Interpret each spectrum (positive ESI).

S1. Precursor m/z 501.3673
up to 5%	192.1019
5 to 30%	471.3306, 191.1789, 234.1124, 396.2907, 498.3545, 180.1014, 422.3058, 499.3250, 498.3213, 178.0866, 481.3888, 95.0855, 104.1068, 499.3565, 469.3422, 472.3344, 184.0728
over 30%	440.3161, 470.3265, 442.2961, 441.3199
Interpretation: Ion formula probably C30H49N2O4+. Confidence 0.76. RT 8.9 min.
Peak assignments: 470.3265 = C29H44NO4+ | 469.3422 = C29H45N2O3+ | 442.2961 = C27H40NO4+ | 440.3161 = C28H42NO3+ | 422.3058 = C28H40NO2+ | 396.2907 = C26H38NO2+ | 234.1124 = C13H16NO3+ | 192.1019 = C11H14NO2+ | 180.1014 = C10H14NO2+ | 178.0866 = C10H12NO2+ | 104.1068 = C5H14NO+ | 95.0855 = C7H11+

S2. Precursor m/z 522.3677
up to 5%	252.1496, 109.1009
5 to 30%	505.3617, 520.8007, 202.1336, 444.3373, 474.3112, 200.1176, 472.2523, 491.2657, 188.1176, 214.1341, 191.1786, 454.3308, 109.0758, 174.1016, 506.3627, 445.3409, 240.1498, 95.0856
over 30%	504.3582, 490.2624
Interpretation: C32H48N3O3+; most likely C32H47N3O3 as [M+H]+. No structure assigned. Confidence 0.84. RT 8.9 min.
Peak assignments: 504.3582 = C32H46N3O2+ | 474.3112 = C30H40N3O2+ | 454.3308 = C29H44NO3+ | 444.3373 = C30H42N3+ | 252.1496 = C16H18N3+ | 240.1498 = C15H18N3+ | 214.1341 = C13H16N3+ | 202.1336 = C12H16N3+ | 200.1176 = C12H14N3+ | 188.1176 = C11H14N3+ | 174.1016 = C10H12N3+ | 109.1009 = C8H13+ | 109.0758 = C6H9N2+ | 95.0856 = C7H11+

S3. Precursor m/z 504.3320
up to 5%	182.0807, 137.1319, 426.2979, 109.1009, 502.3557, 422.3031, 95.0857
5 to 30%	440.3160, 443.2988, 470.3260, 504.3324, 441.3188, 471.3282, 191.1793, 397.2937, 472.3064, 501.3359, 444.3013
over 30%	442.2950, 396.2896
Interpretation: Precursor loses CH2O2 + H2O to 440.3160. Tentative formulas, best first: C29H46NO6+ 0.63. Under C29H46NO6+: assigned ions: 472.3064 C28H42NO5+, 442.2950 C27H40NO4+, 440.3160 C28H42NO3+, 426.2979 C27H40NO3+, 422.3031 C28H40NO2+, 396.2896 C26H38NO2+, 182.0807 C9H12NO3+, 137.1319 C10H17+, 109.1009 C8H13+, 95.0857 C7H11+. RT 8.9 min.

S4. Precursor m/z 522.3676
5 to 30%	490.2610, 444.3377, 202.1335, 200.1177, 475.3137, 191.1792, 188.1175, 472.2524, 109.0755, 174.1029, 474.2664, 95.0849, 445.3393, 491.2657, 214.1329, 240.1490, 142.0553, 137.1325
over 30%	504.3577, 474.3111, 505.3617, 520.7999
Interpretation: C32H48N3O3+; most likely C32H47N3O3 as [M+H]+. No structure assigned. Confidence 0.84. RT 9.0 min.
Peak assignments: 504.3577 = C32H46N3O2+ | 474.3111 = C30H40N3O2+ | 444.3377 = C30H42N3+ | 240.1490 = C15H18N3+ | 214.1329 = C13H16N3+ | 202.1335 = C12H16N3+ | 200.1177 = C12H14N3+ | 188.1175 = C11H14N3+ | 174.1029 = C10H12N3+ | 137.1325 = C10H17+ | 109.0755 = C6H9N2+ | 95.0849 = C7H11+

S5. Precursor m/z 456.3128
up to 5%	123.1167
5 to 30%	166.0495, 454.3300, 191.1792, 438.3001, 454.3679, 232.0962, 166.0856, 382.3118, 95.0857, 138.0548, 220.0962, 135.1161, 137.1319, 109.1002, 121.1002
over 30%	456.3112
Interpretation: Precursor loses H2O to 438.3001, C2H2O3 to 382.3118. Fragments with one fitting formula: 137.1319 C10H17+, 123.1167 C9H15+, 95.0857 C7H11+. RT 9.0 min.

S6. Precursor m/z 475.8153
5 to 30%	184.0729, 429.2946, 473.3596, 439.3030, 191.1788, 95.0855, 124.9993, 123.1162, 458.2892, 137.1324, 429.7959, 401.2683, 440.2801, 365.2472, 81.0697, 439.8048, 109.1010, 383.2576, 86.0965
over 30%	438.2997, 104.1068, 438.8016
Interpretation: Fragments with one fitting formula: 137.1324 C10H17+, 123.1162 C9H15+, 109.1010 C8H13+, 104.1068 C5H14NO+, 95.0855 C7H11+, 86.0965 C5H12N+, 81.0697 C6H9+. Often a marker: 104.1068 (choline); isomers are possible. RT 9.0 min.

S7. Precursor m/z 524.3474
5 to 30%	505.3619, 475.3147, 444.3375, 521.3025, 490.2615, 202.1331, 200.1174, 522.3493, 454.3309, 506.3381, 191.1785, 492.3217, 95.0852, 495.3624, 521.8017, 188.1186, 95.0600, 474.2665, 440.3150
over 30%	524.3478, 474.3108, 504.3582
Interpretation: Precursor loses H2O to 506.3381. Fragments with one fitting formula: 95.0852 C7H11+, 95.0600 C5H7N2+. RT 9.0 min.

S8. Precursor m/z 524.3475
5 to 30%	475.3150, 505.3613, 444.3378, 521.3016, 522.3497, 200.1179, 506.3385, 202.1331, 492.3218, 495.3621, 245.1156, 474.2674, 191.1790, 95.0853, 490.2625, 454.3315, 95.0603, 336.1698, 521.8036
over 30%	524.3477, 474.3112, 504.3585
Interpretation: Precursor loses H2O to 506.3385. Fragments with one fitting formula: 95.0853 C7H11+, 95.0603 C5H7N2+. RT 9.0 min.

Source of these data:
Organism: Hyrtios (sponge)
Sample: method: C18 reversed phase, positive ESI, Bruker ImpactII Qq-TOF; extract: dichloromethane-methanol (1:1); material: frozen sponge tissue; setting: Solomon Islands
Dataset: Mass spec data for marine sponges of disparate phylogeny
